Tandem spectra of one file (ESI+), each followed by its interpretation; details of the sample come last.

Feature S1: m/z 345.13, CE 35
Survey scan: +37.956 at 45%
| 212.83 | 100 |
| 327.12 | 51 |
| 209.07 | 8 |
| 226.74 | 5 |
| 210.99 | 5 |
Tentative composition C14H21N2O8+. This spectrum alone may not be enough to confirm it. Observed at 351 s.

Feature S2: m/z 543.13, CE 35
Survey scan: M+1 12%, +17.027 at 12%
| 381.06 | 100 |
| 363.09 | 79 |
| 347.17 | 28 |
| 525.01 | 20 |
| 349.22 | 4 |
Tentative composition C21H28NaO15+. This spectrum alone may not be enough to confirm it. (p = 0.74). Observed at 359 s.

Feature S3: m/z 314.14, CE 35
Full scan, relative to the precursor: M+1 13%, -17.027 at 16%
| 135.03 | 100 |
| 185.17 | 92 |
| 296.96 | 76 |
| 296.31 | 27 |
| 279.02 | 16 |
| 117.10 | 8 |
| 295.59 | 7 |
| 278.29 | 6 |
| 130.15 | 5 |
Tentative composition C15H24NO4S+. This spectrum alone may not be enough to confirm it. Observed at 424 s.

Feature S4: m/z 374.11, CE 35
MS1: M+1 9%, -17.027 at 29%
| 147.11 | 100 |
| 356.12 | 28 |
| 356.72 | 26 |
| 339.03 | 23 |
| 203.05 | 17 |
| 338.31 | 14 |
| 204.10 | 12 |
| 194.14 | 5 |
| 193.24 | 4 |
Tentative composition C15H20NO10+. This spectrum alone may not be enough to confirm it. Observed at 1341 s.

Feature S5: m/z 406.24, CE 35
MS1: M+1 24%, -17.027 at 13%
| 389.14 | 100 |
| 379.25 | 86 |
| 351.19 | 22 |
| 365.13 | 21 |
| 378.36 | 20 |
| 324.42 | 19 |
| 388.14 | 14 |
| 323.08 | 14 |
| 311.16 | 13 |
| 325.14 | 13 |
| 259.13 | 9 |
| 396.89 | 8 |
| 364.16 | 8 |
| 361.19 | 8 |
Tentative composition C19H36NO8+. This spectrum alone may not be enough to confirm it. Observed at 1544 s.

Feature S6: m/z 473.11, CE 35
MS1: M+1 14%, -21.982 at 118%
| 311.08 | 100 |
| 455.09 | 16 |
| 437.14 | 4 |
Tentative composition C21H22NaO11+. This spectrum alone may not be enough to confirm it. (p = 0.63). Observed at 1572 s.

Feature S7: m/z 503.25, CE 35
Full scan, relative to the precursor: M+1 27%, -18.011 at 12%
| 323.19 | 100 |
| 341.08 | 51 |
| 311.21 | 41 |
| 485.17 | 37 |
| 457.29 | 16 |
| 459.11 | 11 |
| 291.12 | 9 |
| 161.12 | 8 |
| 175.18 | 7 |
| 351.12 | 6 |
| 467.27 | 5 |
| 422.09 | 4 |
Tentative composition C24H39O11+. This spectrum alone may not be enough to confirm it. Observed at 1839 s.

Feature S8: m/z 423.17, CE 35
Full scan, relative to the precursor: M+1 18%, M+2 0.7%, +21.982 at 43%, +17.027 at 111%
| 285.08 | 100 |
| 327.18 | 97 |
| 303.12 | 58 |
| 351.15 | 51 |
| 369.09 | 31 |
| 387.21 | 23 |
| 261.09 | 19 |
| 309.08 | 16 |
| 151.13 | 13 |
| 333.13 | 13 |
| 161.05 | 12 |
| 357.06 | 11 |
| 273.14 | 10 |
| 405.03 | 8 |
Tentative composition C21H27O9+. This spectrum alone may not be enough to confirm it. Observed at 2006 s.

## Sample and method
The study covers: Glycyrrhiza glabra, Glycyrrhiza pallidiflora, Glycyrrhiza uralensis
Acquired on: LTQ-FT (Thermo Fisher Scientific)
Sample metadata: organism: Glycyrrhiza glabra; isolate: KDRI2022_SE34_GG0001; tissue: leaf
Title: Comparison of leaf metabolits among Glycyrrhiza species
